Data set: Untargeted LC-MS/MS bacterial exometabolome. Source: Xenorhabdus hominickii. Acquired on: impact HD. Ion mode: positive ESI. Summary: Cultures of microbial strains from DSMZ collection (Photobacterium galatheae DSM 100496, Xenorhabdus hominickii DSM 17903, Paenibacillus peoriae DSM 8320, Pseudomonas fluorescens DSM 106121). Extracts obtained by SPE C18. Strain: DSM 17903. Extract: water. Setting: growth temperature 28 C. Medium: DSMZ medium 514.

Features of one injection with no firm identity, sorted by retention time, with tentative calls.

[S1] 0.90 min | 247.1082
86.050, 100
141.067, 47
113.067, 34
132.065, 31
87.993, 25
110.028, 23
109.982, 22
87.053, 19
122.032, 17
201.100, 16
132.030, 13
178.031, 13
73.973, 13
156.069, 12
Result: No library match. No confident formula. Small ions: 132.065 C5H10NO3+.

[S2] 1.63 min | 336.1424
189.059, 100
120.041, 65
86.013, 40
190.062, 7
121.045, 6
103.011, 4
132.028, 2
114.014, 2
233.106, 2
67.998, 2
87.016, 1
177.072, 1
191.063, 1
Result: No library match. Formula candidates: C15H23NNaO6+ (score 0.09, explains 74%).

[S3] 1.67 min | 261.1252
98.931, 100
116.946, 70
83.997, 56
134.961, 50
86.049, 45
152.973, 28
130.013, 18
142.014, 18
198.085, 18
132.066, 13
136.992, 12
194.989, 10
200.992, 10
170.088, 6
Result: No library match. No confident formula. Small ions: 132.066 C5H10NO3+.

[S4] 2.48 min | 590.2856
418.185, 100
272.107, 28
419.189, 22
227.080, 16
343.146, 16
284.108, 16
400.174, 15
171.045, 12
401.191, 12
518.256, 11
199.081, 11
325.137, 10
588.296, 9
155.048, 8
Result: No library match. Formula candidates: C27H44NO13+ (score 0.13, explains 88%).

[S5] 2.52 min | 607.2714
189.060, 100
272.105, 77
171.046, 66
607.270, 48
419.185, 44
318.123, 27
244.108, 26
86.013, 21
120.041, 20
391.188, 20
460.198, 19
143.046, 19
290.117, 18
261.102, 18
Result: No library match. Formula candidates: C30H43N2O9S+ (score 0.20, explains 95%).

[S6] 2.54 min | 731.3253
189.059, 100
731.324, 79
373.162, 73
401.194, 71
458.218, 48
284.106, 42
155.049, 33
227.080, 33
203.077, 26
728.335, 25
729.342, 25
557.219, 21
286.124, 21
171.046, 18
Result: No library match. Formula candidates: C33H51N2O16+ (score 0.37, explains 83%).

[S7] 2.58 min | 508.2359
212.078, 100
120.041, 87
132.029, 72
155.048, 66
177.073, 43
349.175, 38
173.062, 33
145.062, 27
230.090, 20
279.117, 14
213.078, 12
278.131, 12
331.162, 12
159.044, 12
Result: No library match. Formula candidates: C24H39NNaO7S+ (score 0.10, explains 94%).

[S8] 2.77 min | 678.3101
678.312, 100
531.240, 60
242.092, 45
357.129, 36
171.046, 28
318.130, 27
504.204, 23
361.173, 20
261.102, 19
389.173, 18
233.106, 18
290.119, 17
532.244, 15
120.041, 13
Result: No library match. Formula candidates: C36H49NNaO8S+ (score 0.19, explains 100%).

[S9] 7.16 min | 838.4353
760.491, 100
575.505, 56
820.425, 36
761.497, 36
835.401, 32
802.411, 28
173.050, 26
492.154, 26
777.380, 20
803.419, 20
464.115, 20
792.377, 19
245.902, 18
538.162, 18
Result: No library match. No confident formula. Losses from the precursor: H2O to 820.425, 2 H2O to 802.411.

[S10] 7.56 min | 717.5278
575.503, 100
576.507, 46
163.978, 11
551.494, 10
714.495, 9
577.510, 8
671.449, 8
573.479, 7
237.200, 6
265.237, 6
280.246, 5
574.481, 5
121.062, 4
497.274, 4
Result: Tentatively the lipid PE 34:2 (C39H74NO8P, [M+H]+). The selected precursor is its M+1 isotope peak. Estimated probability 0.68.
